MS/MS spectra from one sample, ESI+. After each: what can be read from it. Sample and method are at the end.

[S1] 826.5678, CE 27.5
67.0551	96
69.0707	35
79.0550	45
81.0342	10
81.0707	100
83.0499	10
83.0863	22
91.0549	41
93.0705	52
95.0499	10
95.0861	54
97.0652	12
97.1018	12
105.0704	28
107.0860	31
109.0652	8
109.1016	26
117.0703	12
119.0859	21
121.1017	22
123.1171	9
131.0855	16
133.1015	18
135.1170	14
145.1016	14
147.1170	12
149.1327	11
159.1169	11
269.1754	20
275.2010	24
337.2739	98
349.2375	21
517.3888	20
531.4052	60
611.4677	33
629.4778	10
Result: By mass alone: 159.1169 C12H15+, 149.1327 C11H17+, 147.1170 C11H15+, 145.1016 C11H13+, 135.1170 C10H15+, 133.1015 C10H13+, 131.0855 C10H11+, 123.1171 C9H15+, 121.1017 C9H13+, 119.0859 C9H11+, 117.0703 C9H9+, 109.1016 C8H13+, 109.0652 C7H9O+, 107.0860 C8H11+, 105.0704 C8H9+, 97.1018 C7H13+, 97.0652 C6H9O+, 95.0861 C7H11+, 93.0705 C7H9+, 91.0549 C7H7+. Possible markers: 91.0549 (benzyl or tropylium). No formula scored well. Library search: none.

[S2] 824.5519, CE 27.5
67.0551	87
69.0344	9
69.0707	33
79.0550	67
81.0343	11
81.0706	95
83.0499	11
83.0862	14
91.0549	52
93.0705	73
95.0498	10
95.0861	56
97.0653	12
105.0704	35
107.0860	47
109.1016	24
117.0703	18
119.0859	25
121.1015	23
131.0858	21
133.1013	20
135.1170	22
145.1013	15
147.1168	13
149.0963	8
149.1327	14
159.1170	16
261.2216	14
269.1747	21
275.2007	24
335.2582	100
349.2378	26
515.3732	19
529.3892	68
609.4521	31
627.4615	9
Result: By mass alone: 159.1170 C12H15+, 149.1327 C11H17+, 149.0963 C10H13O+, 147.1168 C11H15+, 145.1013 C11H13+, 135.1170 C10H15+, 133.1013 C10H13+, 131.0858 C10H11+, 121.1015 C9H13+, 119.0859 C9H11+, 117.0703 C9H9+, 109.1016 C8H13+, 107.0860 C8H11+, 105.0704 C8H9+, 97.0653 C6H9O+, 95.0861 C7H11+, 95.0498 C6H7O+, 93.0705 C7H9+, 91.0549 C7H7+. Possible markers: 91.0549 (benzyl or tropylium). No formula scored well. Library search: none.

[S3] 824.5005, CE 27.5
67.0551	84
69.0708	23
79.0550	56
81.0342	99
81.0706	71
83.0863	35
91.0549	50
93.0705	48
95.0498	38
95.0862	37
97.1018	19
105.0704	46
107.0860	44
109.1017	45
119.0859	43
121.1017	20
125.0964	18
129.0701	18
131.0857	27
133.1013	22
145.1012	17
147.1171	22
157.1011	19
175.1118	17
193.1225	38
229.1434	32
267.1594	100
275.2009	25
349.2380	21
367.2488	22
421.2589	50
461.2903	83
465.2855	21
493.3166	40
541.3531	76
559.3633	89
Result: By mass alone: 157.1011 C12H13+, 147.1171 C11H15+, 145.1012 C11H13+, 133.1013 C10H13+, 131.0857 C10H11+, 129.0701 C10H9+, 125.0964 C8H13O+, 121.1017 C9H13+, 119.0859 C9H11+, 109.1017 C8H13+, 107.0860 C8H11+, 105.0704 C8H9+, 97.1018 C7H13+, 95.0862 C7H11+, 95.0498 C6H7O+, 93.0705 C7H9+, 91.0549 C7H7+. Possible markers: 91.0549 (benzyl or tropylium). No formula scored well. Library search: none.

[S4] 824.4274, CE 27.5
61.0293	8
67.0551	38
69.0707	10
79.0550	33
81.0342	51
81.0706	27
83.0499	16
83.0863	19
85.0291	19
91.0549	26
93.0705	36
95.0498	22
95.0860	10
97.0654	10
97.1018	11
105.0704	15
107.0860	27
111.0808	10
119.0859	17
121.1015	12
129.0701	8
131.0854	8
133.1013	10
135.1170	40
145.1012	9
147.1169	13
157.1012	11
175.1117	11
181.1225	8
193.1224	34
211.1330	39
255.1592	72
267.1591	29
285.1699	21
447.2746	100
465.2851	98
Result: C38H66NO18+; most likely C38H62O18 as [M+NH4]+. No structure assigned. Estimated probability 0.86.
Peaks:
- 465.2851: C26H41O7+
- 447.2746: C26H39O6+
- 285.1699: C15H25O5+
- 267.1591: C15H23O4+
- 255.1592: C14H23O4+
- 211.1330: C12H19O3+
- 193.1224: C12H17O2+
- 181.1225: C11H17O2+
- 175.1117: C12H15O+
- 157.1012: C12H13+
- 147.1169: C11H15+
- 145.1012: C11H13+
- 135.1170: C10H15+
- 133.1013: C10H13+
- 131.0854: C10H11+
- 129.0701: C10H9+
- 121.1015: C9H13+
- 119.0859: C9H11+
- 111.0808: C7H11O+
- 107.0860: C8H11+
- 105.0704: C8H9+
- 97.1018: C7H13+
- 97.0654: C6H9O+
- 95.0860: C7H11+
- 95.0498: C6H7O+
- 93.0705: C7H9+
- 91.0549: C7H7+
- 85.0291: C4H5O2+
- 83.0863: C6H11+
- 83.0499: C5H7O+
- 81.0706: C6H9+
- 81.0342: C5H5O+
- 79.0550: C6H7+
- 69.0707: C5H9+
- 67.0551: C5H7+
- 61.0293: C2H5O2+

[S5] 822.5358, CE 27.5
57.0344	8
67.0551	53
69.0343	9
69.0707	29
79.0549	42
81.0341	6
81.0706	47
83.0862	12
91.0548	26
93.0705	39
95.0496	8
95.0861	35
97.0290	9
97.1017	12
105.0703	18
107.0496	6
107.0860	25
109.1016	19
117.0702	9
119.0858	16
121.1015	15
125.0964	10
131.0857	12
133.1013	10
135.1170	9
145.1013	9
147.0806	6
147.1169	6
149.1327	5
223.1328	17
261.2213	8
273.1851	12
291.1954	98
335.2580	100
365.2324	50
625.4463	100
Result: C45H76NO12+; most likely C45H72O12 as [M+NH4]+. No structure assigned. Estimated probability 0.75.
Peaks:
- 625.4463: C39H61O6+
- 365.2324: C21H33O5+
- 335.2580: C21H35O3+
- 291.1954: C18H27O3+
- 273.1851: C18H25O2+
- 261.2213: C18H29O+
- 223.1328: C13H19O3+
- 149.1327: C11H17+
- 147.1169: C11H15+
- 147.0806: C10H11O+
- 145.1013: C11H13+
- 135.1170: C10H15+
- 133.1013: C10H13+
- 131.0857: C10H11+
- 125.0964: C8H13O+
- 121.1015: C9H13+
- 119.0858: C9H11+
- 117.0702: C9H9+
- 109.1016: C8H13+
- 107.0860: C8H11+
- 107.0496: C7H7O+
- 105.0703: C8H9+
- 97.1017: C7H13+
- 97.0290: C5H5O2+
- 95.0861: C7H11+
- 95.0496: C6H7O+
- 93.0705: C7H9+
- 91.0548: C7H7+
- 83.0862: C6H11+
- 81.0706: C6H9+
- 81.0341: C5H5O+
- 79.0549: C6H7+
- 69.0707: C5H9+
- 69.0343: C4H5O+
- 67.0551: C5H7+
- 57.0344: C3H5O+

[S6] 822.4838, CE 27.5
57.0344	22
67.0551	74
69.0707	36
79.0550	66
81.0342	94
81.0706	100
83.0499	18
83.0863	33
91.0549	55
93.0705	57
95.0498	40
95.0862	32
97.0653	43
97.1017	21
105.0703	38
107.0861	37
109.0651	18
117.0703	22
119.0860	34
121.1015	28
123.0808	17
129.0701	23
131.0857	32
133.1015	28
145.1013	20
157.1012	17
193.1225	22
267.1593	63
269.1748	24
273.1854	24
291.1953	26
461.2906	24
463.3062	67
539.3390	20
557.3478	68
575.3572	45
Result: By mass alone: 157.1012 C12H13+, 145.1013 C11H13+, 133.1015 C10H13+, 131.0857 C10H11+, 129.0701 C10H9+, 123.0808 C8H11O+, 121.1015 C9H13+, 119.0860 C9H11+, 117.0703 C9H9+, 109.0651 C7H9O+, 107.0861 C8H11+, 105.0703 C8H9+, 97.1017 C7H13+, 97.0653 C6H9O+, 95.0862 C7H11+, 95.0498 C6H7O+, 93.0705 C7H9+, 91.0549 C7H7+. Possible markers: 91.0549 (benzyl or tropylium). No formula scored well. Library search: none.

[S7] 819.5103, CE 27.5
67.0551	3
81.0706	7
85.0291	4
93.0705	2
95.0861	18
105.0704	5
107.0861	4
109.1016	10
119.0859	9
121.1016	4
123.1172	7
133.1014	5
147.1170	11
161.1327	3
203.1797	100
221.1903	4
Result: By mass alone: 147.1170 C11H15+, 123.1172 C9H15+, 119.0859 C9H11+, 109.1016 C8H13+, 105.0704 C8H9+, 95.0861 C7H11+. No formula scored well. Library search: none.

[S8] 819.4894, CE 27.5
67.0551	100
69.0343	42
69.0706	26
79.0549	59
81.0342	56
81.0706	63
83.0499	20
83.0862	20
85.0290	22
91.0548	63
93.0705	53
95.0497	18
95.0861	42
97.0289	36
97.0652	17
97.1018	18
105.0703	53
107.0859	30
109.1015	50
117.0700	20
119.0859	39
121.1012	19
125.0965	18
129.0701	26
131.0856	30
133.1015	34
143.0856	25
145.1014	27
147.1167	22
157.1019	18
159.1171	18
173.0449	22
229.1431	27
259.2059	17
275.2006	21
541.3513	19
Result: By mass alone: 173.0449 C7H9O5+, 159.1171 C12H15+, 157.1019 C12H13+, 147.1167 C11H15+, 145.1014 C11H13+, 143.0856 C11H11+, 133.1015 C10H13+, 131.0856 C10H11+, 129.0701 C10H9+, 125.0965 C8H13O+, 121.1012 C9H13+, 119.0859 C9H11+, 117.0700 C9H9+, 109.1015 C8H13+, 107.0859 C8H11+, 105.0703 C8H9+, 97.1018 C7H13+, 97.0652 C6H9O+, 97.0289 C5H5O2+, 95.0861 C7H11+, 95.0497 C6H7O+, 93.0705 C7H9+, 91.0548 C7H7+, 85.0290 C4H5O2+. Possible markers: 91.0548 (benzyl or tropylium). No formula scored well. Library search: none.

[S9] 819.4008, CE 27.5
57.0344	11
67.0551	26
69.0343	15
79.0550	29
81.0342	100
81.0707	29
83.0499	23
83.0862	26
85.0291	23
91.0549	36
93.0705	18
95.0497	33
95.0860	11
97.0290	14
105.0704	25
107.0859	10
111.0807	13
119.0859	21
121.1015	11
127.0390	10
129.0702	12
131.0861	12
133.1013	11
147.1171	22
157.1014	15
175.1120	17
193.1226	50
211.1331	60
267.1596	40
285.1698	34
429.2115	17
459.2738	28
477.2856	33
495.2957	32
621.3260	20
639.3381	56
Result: C39H63O18+; most likely C39H62O18 as [M+H]+. No structure assigned. Estimated probability 0.80.
Peaks:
- 639.3381: C33H51O12+
- 621.3260: C33H49O11+
- 495.2957: C27H43O8+
- 477.2856: C27H41O7+
- 459.2738: C27H39O6+
- 429.2115: C21H33O9+
- 285.1698: C15H25O5+
- 267.1596: C15H23O4+
- 211.1331: C12H19O3+
- 193.1226: C12H17O2+
- 175.1120: C12H15O+
- 157.1014: C12H13+
- 147.1171: C11H15+
- 133.1013: C10H13+
- 131.0861: C10H11+
- 129.0702: C10H9+
- 127.0390: C6H7O3+
- 121.1015: C9H13+
- 119.0859: C9H11+
- 111.0807: C7H11O+
- 107.0859: C8H11+
- 105.0704: C8H9+
- 97.0290: C5H5O2+
- 95.0860: C7H11+
- 95.0497: C6H7O+
- 93.0705: C7H9+
- 91.0549: C7H7+
- 85.0291: C4H5O2+
- 83.0862: C6H11+
- 83.0499: C5H7O+
- 81.0707: C6H9+
- 81.0342: C5H5O+
- 79.0550: C6H7+
- 69.0343: C4H5O+
- 67.0551: C5H7+
- 57.0344: C3H5O+

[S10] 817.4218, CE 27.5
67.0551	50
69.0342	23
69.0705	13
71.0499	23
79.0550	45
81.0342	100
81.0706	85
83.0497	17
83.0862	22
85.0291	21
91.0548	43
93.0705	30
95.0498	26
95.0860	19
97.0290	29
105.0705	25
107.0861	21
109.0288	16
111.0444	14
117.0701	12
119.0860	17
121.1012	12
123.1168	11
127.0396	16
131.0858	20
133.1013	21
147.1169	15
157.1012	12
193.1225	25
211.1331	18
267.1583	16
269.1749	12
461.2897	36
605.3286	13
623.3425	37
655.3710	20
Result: Tentative composition C40H65O17+. Estimated probability 0.81.
Peaks:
- 655.3710: C34H55O12+
- 623.3425: C33H51O11+
- 461.2897: C27H41O6+
- 269.1749: C15H25O4+
- 211.1331: C12H19O3+
- 193.1225: C12H17O2+
- 157.1012: C12H13+
- 147.1169: C11H15+
- 133.1013: C10H13+
- 131.0858: C10H11+
- 127.0396: C6H7O3+
- 123.1168: C9H15+
- 121.1012: C9H13+
- 119.0860: C9H11+
- 117.0701: C9H9+
- 111.0444: C6H7O2+
- 109.0288: C6H5O2+
- 107.0861: C8H11+
- 105.0705: C8H9+
- 97.0290: C5H5O2+
- 95.0860: C7H11+
- 95.0498: C6H7O+
- 93.0705: C7H9+
- 91.0548: C7H7+
- 85.0291: C4H5O2+
- 83.0862: C6H11+
- 83.0497: C5H7O+
- 81.0706: C6H9+
- 81.0342: C5H5O+
- 79.0550: C6H7+
- 71.0499: C4H7O+
- 69.0705: C5H9+
- 69.0342: C4H5O+
- 67.0551: C5H7+

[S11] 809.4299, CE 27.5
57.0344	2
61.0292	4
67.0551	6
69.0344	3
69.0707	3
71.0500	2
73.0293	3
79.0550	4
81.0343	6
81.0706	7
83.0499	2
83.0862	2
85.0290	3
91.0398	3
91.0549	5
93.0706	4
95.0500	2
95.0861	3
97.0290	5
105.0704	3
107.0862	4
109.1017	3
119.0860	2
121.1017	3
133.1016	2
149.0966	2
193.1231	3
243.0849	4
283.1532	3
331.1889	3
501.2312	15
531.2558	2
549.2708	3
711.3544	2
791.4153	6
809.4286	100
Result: By mass alone: 149.0966 C10H13O+, 133.1016 C10H13+, 121.1017 C9H13+, 119.0860 C9H11+, 109.1017 C8H13+, 107.0862 C8H11+, 105.0704 C8H9+, 97.0290 C5H5O2+, 95.0861 C7H11+, 91.0549 C7H7+, 85.0290 C4H5O2+, 83.0862 C6H11+. Possible markers: 91.0549 (benzyl or tropylium). No formula scored well. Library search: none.

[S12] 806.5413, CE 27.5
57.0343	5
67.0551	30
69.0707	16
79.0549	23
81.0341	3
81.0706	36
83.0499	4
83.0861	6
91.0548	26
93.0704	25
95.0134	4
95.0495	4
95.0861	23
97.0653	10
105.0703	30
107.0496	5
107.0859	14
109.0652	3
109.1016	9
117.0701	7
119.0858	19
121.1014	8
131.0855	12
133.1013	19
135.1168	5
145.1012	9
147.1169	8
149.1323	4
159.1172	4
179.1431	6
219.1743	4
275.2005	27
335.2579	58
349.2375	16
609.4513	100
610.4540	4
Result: By mass alone: 147.1169 C11H15+, 145.1012 C11H13+, 135.1168 C10H15+, 133.1013 C10H13+, 131.0855 C10H11+, 121.1014 C9H13+, 119.0858 C9H11+, 117.0701 C9H9+, 109.1016 C8H13+, 107.0859 C8H11+, 107.0496 C7H7O+, 105.0703 C8H9+, 97.0653 C6H9O+, 95.0861 C7H11+, 93.0704 C7H9+, 91.0548 C7H7+, 83.0861 C6H11+. Possible markers: 91.0548 (benzyl or tropylium). No formula scored well. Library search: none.

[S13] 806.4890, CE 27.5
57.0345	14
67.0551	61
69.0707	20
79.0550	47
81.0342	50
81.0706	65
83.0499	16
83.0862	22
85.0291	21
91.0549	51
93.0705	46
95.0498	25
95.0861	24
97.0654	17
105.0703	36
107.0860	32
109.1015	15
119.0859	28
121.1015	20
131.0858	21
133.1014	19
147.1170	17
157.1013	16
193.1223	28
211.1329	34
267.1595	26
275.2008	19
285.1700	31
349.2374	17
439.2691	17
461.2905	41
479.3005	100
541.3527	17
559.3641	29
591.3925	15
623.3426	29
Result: By mass alone: 157.1013 C12H13+, 147.1170 C11H15+, 133.1014 C10H13+, 131.0858 C10H11+, 121.1015 C9H13+, 119.0859 C9H11+, 109.1015 C8H13+, 107.0860 C8H11+, 105.0703 C8H9+, 97.0654 C6H9O+, 95.0861 C7H11+, 95.0498 C6H7O+, 93.0705 C7H9+, 91.0549 C7H7+, 85.0291 C4H5O2+. Possible markers: 91.0549 (benzyl or tropylium). No formula scored well. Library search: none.

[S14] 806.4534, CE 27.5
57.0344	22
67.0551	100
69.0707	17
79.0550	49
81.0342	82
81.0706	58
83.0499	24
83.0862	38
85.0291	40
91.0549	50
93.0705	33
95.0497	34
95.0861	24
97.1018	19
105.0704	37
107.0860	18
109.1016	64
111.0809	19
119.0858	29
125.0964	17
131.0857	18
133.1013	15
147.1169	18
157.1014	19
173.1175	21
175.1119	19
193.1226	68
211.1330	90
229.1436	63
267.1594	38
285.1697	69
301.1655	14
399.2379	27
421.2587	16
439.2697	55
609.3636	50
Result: Tentative composition C39H68NO16+. Estimated probability 0.77.
Peaks:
- 609.3636: C33H53O10+
- 439.2697: C24H39O7+
- 421.2587: C24H37O6+
- 399.2379: C21H35O7+
- 301.1655: C15H25O6+
- 285.1697: C15H25O5+
- 267.1594: C15H23O4+
- 229.1436: C12H21O4+
- 211.1330: C12H19O3+
- 193.1226: C12H17O2+
- 175.1119: C12H15O+
- 173.1175: C9H17O3+
- 157.1014: C12H13+
- 147.1169: C11H15+
- 133.1013: C10H13+
- 131.0857: C10H11+
- 125.0964: C8H13O+
- 119.0858: C9H11+
- 111.0809: C7H11O+
- 109.1016: C8H13+
- 107.0860: C8H11+
- 105.0704: C8H9+
- 97.1018: C7H13+
- 95.0861: C7H11+
- 95.0497: C6H7O+
- 93.0705: C7H9+
- 91.0549: C7H7+
- 85.0291: C4H5O2+
- 83.0862: C6H11+
- 83.0499: C5H7O+
- 81.0706: C6H9+
- 81.0342: C5H5O+
- 79.0550: C6H7+
- 69.0707: C5H9+
- 67.0551: C5H7+
- 57.0344: C3H5O+

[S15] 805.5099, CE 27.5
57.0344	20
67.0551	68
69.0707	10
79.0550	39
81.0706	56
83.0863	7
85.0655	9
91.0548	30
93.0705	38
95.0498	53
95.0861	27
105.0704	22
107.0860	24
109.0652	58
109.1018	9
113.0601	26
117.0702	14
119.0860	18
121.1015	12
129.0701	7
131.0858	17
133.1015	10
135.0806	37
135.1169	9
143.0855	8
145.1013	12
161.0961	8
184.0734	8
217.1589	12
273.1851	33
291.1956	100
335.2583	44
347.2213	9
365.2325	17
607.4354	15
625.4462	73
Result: Tentative composition C45H73O12+. Estimated probability 0.53.
Peaks:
- 625.4462: C39H61O6+
- 607.4354: C39H59O5+
- 365.2325: C21H33O5+
- 347.2213: C21H31O4+
- 335.2583: C21H35O3+
- 291.1956: C18H27O3+
- 273.1851: C18H25O2+
- 217.1589: C15H21O+
- 161.0961: C11H13O+
- 145.1013: C11H13+
- 143.0855: C11H11+
- 135.1169: C10H15+
- 135.0806: C9H11O+
- 133.1015: C10H13+
- 131.0858: C10H11+
- 129.0701: C10H9+
- 121.1015: C9H13+
- 119.0860: C9H11+
- 117.0702: C9H9+
- 113.0601: C6H9O2+
- 109.1018: C8H13+
- 109.0652: C7H9O+
- 107.0860: C8H11+
- 105.0704: C8H9+
- 95.0861: C7H11+
- 95.0498: C6H7O+
- 93.0705: C7H9+
- 91.0548: C7H7+
- 85.0655: C5H9O+
- 83.0863: C6H11+
- 81.0706: C6H9+
- 79.0550: C6H7+
- 69.0707: C5H9+
- 67.0551: C5H7+
- 57.0344: C3H5O+

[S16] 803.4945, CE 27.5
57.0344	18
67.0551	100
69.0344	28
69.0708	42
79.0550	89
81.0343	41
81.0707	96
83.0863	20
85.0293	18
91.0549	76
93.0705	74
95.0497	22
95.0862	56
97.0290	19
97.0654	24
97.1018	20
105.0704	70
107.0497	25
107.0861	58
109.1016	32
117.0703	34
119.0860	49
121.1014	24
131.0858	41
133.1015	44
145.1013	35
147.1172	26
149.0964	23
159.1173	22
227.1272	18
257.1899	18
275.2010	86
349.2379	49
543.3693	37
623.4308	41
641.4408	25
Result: Neutral losses: C6H10O5 to 641.4408, C6H12O6 to 623.4308. By mass alone: 159.1173 C12H15+, 149.0964 C10H13O+, 147.1172 C11H15+, 145.1013 C11H13+, 133.1015 C10H13+, 131.0858 C10H11+, 121.1014 C9H13+, 119.0860 C9H11+, 117.0703 C9H9+, 109.1016 C8H13+, 107.0861 C8H11+, 107.0497 C7H7O+, 105.0704 C8H9+, 97.1018 C7H13+, 97.0654 C6H9O+, 97.0290 C5H5O2+, 95.0862 C7H11+, 95.0497 C6H7O+, 93.0705 C7H9+, 91.0549 C7H7+. Possible markers: 91.0549 (benzyl or tropylium). No formula scored well. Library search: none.

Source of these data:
Organism listed for the study: Biancaea decapetala
Instrument: Q Exactive
Dataset: Reference metabolome of Biancaea decapetala, several tissues, redundant spectra removed
